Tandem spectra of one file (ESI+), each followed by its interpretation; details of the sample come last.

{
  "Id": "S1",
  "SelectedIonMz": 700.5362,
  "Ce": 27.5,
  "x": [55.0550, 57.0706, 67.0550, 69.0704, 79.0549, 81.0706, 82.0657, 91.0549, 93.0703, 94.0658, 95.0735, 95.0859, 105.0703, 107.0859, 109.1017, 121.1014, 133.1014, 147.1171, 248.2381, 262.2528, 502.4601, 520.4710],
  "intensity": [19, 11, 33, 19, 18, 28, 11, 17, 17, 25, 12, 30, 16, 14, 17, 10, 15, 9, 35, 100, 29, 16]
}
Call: Probably HexCer 33:2;O3, C39H73NO9, as [M+H]+. (p = 0.88).
Peak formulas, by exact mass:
262.2528 C18H32N+
248.2381 C17H30N+
147.1171 C11H15+
133.1014 C10H13+
121.1014 C9H13+
109.1017 C8H13+
107.0859 C8H11+
105.0703 C8H9+
95.0859 C7H11+
94.0658 C6H8N+
93.0703 C7H9+
91.0549 C7H7+
82.0657 C5H8N+
81.0706 C6H9+
79.0549 C6H7+
69.0704 C5H9+
67.0550 C5H7+
57.0706 C4H9+
55.0550 C4H7+

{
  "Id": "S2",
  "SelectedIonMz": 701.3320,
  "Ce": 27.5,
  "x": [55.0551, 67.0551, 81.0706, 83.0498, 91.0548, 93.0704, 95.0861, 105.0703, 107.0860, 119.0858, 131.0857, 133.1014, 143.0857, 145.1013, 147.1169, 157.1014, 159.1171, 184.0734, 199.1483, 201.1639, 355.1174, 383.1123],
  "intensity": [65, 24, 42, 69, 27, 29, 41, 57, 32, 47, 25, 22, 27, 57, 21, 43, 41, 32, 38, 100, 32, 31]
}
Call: By mass alone: 159.1171 C12H15+, 157.1014 C12H13+, 147.1169 C11H15+, 145.1013 C11H13+, 143.0857 C11H11+, 133.1014 C10H13+, 131.0857 C10H11+, 119.0858 C9H11+, 107.0860 C8H11+, 105.0703 C8H9+, 95.0861 C7H11+, 93.0704 C7H9+, 91.0548 C7H7+. Possible markers: 91.0548 (benzyl or tropylium). No confident formula. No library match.

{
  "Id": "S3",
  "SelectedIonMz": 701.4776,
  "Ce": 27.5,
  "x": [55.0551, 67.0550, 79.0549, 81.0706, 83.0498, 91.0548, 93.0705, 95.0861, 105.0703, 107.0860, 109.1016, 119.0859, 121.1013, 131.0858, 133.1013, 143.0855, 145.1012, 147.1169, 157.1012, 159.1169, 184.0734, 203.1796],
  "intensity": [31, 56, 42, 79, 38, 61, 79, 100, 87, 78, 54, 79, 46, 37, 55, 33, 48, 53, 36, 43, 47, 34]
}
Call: Candidate ion formulas, none certain: C45H65O6+, score 0.54. If right, neutral C45H64O6, [M+H]+. Assuming C45H65O6+: fragment formulas: 203.1796 C15H23+, 159.1169 C12H15+, 157.1012 C12H13+, 147.1169 C11H15+, 145.1012 C11H13+, 143.0855 C11H11+, 133.1013 C10H13+, 131.0858 C10H11+, 121.1013 C9H13+, 119.0859 C9H11+, 109.1016 C8H13+, 107.0860 C8H11+, 105.0703 C8H9+, 95.0861 C7H11+, 93.0705 C7H9+, 91.0548 C7H7+, 83.0498 C5H7O+, 81.0706 C6H9+, 79.0549 C6H7+, 67.0550 C5H7+, 55.0551 C4H7+. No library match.

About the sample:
Species named by the depositors: Schisandra chinensis
Mass spectrometer: Q Exactive
Study: Reference metabolome of Schisandra chinensis, several tissues, redundant spectra removed
